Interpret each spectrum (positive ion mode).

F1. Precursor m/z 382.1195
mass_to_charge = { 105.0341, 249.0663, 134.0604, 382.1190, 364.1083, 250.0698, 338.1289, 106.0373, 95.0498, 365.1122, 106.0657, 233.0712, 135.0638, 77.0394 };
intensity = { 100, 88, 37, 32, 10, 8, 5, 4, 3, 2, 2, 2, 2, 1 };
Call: Formula: undetermined. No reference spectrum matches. Observed at 24.0 min.

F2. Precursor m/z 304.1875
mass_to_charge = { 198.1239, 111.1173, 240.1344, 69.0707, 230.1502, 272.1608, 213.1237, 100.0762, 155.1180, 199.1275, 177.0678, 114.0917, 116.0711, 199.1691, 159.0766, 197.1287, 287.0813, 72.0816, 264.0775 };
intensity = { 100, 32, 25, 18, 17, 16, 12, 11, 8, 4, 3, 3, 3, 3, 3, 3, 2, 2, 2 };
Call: Small ions: 155.1180 C8H15N2O+, 111.1173 C8H15+, 100.0762 C5H10NO+. Formula: undetermined. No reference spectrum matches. Observed at 23.7 min.

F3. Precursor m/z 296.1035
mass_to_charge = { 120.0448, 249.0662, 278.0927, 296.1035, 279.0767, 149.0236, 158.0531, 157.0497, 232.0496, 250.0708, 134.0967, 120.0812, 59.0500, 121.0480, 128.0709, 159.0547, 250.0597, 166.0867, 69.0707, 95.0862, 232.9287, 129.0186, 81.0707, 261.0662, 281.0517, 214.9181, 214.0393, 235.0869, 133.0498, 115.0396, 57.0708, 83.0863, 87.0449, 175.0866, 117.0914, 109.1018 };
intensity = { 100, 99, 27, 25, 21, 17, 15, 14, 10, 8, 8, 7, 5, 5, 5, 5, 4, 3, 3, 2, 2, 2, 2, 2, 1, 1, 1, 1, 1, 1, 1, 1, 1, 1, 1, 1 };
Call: Small ions: 134.0967 C9H12N+, 120.0812 C8H10N+. Formula: undetermined. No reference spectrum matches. Observed at 24.0 min.

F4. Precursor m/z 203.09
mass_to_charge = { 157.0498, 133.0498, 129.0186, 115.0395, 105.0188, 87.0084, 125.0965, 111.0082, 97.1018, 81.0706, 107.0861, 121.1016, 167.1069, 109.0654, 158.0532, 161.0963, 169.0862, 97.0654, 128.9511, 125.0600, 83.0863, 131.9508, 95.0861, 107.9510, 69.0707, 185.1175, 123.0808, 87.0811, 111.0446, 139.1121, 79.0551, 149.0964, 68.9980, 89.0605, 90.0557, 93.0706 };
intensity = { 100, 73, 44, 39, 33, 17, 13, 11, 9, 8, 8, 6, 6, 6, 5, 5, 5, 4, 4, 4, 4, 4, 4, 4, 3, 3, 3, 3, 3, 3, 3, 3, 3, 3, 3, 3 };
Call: Small ions: 157.0498 C7H9O4+, 133.0498 C5H9O4+, 129.0186 C5H5O4+, 125.0965 C8H13O+, 115.0395 C5H7O3+, 105.0188 C3H5O4+. Formula: undetermined. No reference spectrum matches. Observed at 24.0 min.

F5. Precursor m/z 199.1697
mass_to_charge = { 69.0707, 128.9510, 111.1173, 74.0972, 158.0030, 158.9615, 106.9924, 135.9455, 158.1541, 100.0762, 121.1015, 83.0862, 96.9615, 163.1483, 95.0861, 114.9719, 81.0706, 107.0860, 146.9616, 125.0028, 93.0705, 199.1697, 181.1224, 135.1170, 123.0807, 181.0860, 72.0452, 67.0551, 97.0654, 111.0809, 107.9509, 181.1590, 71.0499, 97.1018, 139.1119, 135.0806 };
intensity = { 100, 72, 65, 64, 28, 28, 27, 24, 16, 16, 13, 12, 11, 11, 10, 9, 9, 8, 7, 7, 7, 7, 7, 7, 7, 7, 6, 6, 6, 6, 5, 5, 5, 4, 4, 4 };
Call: Small ions: 158.1541 C9H20NO+, 111.1173 C8H15+, 111.0809 C7H11O+, 97.0654 C6H9O+, 95.0861 C7H11+. Formula: undetermined. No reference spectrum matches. Observed at 23.9 min.

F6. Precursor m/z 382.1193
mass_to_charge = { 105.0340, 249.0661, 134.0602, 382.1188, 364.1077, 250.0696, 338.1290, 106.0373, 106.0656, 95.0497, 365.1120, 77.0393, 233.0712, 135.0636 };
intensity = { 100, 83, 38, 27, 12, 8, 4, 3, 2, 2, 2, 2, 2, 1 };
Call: Formula: undetermined. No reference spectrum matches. Observed at 23.7 min.

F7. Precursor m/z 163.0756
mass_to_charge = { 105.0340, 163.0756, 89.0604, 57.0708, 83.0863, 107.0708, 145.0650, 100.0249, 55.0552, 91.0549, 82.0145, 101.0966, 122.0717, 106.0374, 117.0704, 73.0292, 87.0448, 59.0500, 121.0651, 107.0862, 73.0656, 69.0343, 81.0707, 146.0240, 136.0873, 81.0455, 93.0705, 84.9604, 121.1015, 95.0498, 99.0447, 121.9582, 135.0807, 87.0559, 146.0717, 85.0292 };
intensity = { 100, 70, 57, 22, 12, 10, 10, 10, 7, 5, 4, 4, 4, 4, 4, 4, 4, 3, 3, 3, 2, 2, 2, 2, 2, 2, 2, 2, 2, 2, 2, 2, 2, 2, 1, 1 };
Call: Formula: undetermined. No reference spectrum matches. Observed at 24.2 min.

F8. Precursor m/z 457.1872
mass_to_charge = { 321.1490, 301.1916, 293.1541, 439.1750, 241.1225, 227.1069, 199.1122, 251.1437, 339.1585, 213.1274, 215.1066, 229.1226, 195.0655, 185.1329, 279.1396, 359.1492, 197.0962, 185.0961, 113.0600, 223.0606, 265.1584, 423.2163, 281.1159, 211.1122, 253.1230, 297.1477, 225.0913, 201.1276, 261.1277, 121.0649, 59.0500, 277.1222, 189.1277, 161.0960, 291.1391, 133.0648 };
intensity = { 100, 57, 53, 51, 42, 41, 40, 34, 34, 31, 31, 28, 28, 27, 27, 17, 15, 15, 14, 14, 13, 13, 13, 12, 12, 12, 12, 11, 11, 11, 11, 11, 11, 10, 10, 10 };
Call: Probably not a sample metabolite as such: calcium adduct ion, CaC16H35NO11+. Estimated probability 0.63. Observed at 23.8 min.

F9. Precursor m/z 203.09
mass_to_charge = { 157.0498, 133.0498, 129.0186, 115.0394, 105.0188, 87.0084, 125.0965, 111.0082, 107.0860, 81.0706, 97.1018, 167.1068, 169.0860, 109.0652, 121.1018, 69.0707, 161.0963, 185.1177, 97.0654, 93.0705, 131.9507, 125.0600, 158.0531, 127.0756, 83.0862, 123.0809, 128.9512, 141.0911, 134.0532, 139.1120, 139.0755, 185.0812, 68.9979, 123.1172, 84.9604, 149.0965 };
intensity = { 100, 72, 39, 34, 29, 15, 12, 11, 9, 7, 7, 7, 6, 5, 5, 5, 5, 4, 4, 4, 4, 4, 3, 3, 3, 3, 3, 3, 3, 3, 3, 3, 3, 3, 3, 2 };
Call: Small ions: 157.0498 C7H9O4+, 133.0498 C5H9O4+, 129.0186 C5H5O4+, 125.0965 C8H13O+, 115.0394 C5H7O3+, 109.0652 C7H9O+, 105.0188 C3H5O4+. Formula: undetermined. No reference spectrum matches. Observed at 23.7 min.

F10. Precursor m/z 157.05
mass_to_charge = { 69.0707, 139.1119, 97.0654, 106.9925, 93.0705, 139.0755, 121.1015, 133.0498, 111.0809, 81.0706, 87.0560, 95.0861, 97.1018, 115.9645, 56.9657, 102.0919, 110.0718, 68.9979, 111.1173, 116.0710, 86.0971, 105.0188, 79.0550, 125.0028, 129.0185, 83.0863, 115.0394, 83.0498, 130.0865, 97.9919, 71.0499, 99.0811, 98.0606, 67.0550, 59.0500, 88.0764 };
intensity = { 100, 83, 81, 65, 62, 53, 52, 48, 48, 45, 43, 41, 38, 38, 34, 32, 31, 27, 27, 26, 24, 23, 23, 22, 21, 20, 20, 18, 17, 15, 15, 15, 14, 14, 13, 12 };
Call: Small ions: 129.0185 C5H5O4+, 115.0394 C5H7O3+, 105.0188 C3H5O4+, 97.0654 C6H9O+. Formula: undetermined. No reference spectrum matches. Observed at 23.8 min.

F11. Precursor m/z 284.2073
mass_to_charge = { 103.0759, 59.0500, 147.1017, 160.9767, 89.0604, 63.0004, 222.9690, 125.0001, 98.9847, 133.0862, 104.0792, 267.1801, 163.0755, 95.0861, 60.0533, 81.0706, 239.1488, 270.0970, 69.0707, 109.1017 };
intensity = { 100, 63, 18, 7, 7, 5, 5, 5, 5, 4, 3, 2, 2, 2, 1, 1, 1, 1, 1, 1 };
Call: Formula: undetermined. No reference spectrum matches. Observed at 23.9 min.

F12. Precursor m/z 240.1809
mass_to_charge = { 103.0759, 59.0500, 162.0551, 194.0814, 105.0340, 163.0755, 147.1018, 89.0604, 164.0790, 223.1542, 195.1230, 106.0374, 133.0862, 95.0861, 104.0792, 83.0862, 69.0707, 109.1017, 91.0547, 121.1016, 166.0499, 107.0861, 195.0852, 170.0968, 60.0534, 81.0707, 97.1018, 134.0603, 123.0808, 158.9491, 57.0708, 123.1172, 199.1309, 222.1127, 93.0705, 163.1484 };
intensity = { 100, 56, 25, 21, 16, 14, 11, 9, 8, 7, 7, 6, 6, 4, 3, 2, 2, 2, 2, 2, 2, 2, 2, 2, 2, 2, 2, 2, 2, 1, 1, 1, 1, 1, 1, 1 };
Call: Formula: undetermined. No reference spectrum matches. Observed at 23.9 min.

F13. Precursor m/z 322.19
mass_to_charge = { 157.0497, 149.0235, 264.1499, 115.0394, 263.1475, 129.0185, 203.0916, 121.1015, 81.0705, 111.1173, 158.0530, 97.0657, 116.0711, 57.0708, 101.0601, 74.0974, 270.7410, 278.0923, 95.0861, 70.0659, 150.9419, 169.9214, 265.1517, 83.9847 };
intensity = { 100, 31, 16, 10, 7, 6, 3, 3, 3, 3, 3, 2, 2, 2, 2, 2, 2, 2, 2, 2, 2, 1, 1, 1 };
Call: Small ions: 115.0394 C5H7O3+. Formula: undetermined. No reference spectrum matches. Observed at 24.0 min.

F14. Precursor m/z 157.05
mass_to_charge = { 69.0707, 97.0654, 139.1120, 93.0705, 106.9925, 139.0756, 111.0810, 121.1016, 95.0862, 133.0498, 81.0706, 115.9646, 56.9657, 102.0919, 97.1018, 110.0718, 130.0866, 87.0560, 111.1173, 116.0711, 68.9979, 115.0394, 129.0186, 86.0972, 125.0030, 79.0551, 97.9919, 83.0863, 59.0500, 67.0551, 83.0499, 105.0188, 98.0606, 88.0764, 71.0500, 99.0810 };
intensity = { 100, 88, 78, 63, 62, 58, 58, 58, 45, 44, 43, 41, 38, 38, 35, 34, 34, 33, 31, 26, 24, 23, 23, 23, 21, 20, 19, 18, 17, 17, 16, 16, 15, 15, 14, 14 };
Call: Small ions: 129.0186 C5H5O4+, 115.0394 C5H7O3+, 105.0188 C3H5O4+, 97.0654 C6H9O+. Formula: undetermined. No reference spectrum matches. Observed at 24.1 min.

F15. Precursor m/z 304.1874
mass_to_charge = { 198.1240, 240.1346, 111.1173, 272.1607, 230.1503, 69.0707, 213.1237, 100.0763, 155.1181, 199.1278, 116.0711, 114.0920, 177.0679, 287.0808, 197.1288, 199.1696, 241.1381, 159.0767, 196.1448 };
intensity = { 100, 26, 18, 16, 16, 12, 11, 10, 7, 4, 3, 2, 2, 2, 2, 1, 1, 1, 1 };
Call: Small ions: 155.1181 C8H15N2O+, 111.1173 C8H15+, 100.0763 C5H10NO+. Formula: undetermined. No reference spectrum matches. Observed at 24.0 min.

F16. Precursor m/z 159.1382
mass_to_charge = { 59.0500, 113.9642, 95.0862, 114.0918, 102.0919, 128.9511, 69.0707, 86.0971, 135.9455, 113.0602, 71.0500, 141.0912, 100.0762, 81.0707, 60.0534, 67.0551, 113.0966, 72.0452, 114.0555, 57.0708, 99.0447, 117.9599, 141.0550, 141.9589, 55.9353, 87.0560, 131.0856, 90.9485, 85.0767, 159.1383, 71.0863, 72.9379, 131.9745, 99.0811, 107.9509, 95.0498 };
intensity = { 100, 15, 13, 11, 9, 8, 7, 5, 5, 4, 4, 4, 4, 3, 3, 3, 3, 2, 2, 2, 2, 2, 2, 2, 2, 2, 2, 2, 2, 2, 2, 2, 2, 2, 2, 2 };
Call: Small ions: 114.0918 C6H12NO+, 102.0919 C5H12NO+. Formula: undetermined. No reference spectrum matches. Observed at 24.0 min.

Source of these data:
Species: Aspergillus terreus
Mass spectrometer: Q Exactive
Study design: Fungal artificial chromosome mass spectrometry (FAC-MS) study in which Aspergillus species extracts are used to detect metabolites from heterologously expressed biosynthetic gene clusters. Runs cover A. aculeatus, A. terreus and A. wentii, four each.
Dataset: FAC-MS A terreus
